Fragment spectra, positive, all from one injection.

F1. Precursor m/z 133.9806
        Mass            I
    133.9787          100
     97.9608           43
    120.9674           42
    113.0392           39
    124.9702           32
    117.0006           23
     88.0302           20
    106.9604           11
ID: Likely inorganic or metal-containing ion. A better scan would help confirm this. Estimated probability 0.72. RT = 1.4 min

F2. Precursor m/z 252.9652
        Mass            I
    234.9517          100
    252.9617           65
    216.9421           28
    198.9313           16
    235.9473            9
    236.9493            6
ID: Likely inorganic or metal-containing ion. Estimated probability 0.80. RT = 1.4 min

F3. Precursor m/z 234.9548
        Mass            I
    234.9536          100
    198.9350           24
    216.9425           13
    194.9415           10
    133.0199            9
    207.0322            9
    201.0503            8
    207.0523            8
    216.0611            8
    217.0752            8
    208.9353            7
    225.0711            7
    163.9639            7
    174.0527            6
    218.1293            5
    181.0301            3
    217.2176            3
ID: Likely inorganic or metal-containing ion. A better scan would help confirm this. Estimated probability 0.76. RT = 1.4 min

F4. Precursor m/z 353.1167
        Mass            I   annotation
    307.1058          100 C18H15N2O3+ (loss of CH2O2)
    263.0799           44 C16H11N2O2+ (loss of C3H6O3)
    219.0513           16
    308.1112           13
    281.0935           10 C16H13N2O3+ (loss of C3H4O2)
    334.0317            9
    171.0338            9
    299.8845            8
    308.9083            8
    240.8689            8
    336.8717            8
    325.3876            8
    332.9265            8
    250.1777            7
    205.0391            7
    243.8651            7
    332.8881            7
    226.8730            6
    318.9058            6
    342.8867            6
    329.2593            5
    290.9005            5
    308.0564            5 C17H10NO5+ (loss of C2H7N)
    255.0522            5
    275.8623            5
    237.0618            5
    334.1411            4
ID: Tentative composition C19H17N2O5+. A better scan would help confirm this. Estimated probability 0.74. RT = 1.4 min

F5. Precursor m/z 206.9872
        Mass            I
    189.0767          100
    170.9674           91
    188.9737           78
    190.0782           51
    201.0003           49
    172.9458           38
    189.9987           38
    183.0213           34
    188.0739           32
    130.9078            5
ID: Likely inorganic or metal-containing ion. A better scan would help confirm this. Estimated probability 0.78. RT = 1.4 min

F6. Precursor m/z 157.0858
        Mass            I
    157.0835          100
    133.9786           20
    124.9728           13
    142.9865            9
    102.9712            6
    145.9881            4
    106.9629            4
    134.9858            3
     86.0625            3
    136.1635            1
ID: Likely inorganic or metal-containing ion. Estimated probability 0.80. RT = 1.4 min

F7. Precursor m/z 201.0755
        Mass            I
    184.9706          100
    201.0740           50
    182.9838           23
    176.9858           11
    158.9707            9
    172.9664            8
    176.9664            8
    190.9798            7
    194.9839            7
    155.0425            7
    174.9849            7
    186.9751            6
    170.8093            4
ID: Likely inorganic or metal-containing ion. A better scan would help confirm this. Estimated probability 0.65. RT = 1.4 min

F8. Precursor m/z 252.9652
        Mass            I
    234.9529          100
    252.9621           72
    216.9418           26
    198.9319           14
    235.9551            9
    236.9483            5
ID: Likely inorganic or metal-containing ion. Estimated probability 0.80. RT = 1.4 min

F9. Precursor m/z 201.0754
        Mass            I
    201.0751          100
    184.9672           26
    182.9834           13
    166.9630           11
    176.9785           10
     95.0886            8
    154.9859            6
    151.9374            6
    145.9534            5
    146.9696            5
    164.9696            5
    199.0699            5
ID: Likely inorganic or metal-containing ion. A better scan would help confirm this. Estimated probability 0.75. RT = 1.4 min

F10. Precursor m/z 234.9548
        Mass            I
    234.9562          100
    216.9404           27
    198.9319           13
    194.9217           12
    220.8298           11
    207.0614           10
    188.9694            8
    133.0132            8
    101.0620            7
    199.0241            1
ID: Likely inorganic or metal-containing ion. A better scan would help confirm this. Estimated probability 0.73. RT = 1.5 min

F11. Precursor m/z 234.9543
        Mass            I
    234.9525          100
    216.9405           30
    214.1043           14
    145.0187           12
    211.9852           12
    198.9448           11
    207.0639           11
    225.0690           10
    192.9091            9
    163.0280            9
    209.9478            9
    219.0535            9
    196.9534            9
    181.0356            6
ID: Likely inorganic or metal-containing ion. A better scan would help confirm this. Estimated probability 0.72. RT = 1.5 min

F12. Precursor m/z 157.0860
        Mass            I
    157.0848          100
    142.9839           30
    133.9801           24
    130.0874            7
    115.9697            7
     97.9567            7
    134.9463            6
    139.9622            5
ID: Likely inorganic or metal-containing ion. Estimated probability 0.80. RT = 1.5 min

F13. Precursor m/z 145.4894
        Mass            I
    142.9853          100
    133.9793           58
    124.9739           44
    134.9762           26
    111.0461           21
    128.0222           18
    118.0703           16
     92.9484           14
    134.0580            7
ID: Likely inorganic or metal-containing ion. Estimated probability 0.80. RT = 1.5 min

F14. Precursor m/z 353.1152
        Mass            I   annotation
    307.1082          100 C18H15N2O3+ (loss of CH2O2)
    263.0805           18 C16H11N2O2+ (loss of C3H6O3)
    219.0540           16
    308.1074           15
    289.1001           12 C18H13N2O2+ (loss of CH2O2 + H2O)
    237.0666            9 C14H9N2O2+ (loss of C5H8O3)
    308.9097            7
    351.2130            7
    233.0781            5
    290.9019            5
    341.3940            5
    329.3994            5
    307.0687            4 C17H11N2O4+ (loss of C2H6O)
    341.8920            4
    331.2163            4
ID: Tentative composition C19H17N2O5+. A better scan would help confirm this. Estimated probability 0.58. RT = 1.5 min

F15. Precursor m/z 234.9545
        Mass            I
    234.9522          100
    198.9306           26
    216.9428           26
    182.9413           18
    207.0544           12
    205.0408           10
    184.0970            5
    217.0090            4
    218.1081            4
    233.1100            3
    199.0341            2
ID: Likely inorganic or metal-containing ion. A better scan would help confirm this. Estimated probability 0.71. RT = 1.5 min

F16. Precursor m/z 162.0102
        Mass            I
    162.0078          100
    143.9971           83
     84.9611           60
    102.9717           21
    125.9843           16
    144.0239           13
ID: Likely inorganic or metal-containing ion. Estimated probability 0.80. RT = 1.5 min

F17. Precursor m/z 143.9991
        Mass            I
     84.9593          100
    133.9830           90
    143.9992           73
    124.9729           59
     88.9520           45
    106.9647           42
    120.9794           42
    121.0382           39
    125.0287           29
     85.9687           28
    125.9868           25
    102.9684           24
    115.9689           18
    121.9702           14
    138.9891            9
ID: Likely inorganic or metal-containing ion. Estimated probability 0.80. RT = 1.5 min

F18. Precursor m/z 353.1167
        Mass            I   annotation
    307.1075          100 C18H15N2O3+ (loss of CH2O2)
    263.0776           19
    308.1082           16
    308.9056           15
    281.0895           10 C16H13N2O3+ (loss of C3H4O2)
    219.0536            7
    286.8816            7
    163.0321            6
    340.4033            5
    339.8861            5
    175.0373            5 C10H7O3+ (loss of C9H10N2O2)
    290.8969            5
    344.9223            4
    213.8861            4
ID: Tentative composition C19H17N2O5+. A better scan would help confirm this. Estimated probability 0.67. RT = 1.5 min

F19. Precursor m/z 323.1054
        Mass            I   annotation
    277.0966          100 C17H13N2O2+ (loss of CH2O2)
    323.1016           39 C18H15N2O4+ (precursor)
    295.1055           36 C17H15N2O3+ (loss of CO)
    233.0724           31 C15H9N2O+ (loss of C3H6O3)
    251.0775           30
    207.0548           22 C13H7N2O+ (loss of C5H8O3)
    278.1059           21
    290.9001           19
    318.9060           16
    286.2608           14
    269.8624           12
    279.0940           11
    276.9315           11
    263.8876           11
    188.8970           10
    252.8690           10
    296.1148           10
    266.9474           10
    308.8958           10
    101.0057            8
    278.8970            8
    251.1105            7
    275.1494            6
    314.8824            6
ID: Tentative composition C18H15N2O4+. A better scan would help confirm this. Estimated probability 0.73. RT = 1.6 min.
Candidates for C18H14N2O4 [M+H]+, with the chance of each: 0.12 CC(C(=O)O)N1C(=O)c2ccccc2N2C(=O)c3ccccc3C21 (in silico) | 0.88 none of these

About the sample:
Organism or sample type: Homo sapiens
MS platform: maXis
This injection: material: facial skin swab; clinical group: healthy; extract: ethanol-water 1:1; method: C18 reverse phase, ESI positive, maXis
Title: Shiseido skin samples
Keywords: skin, beauty products
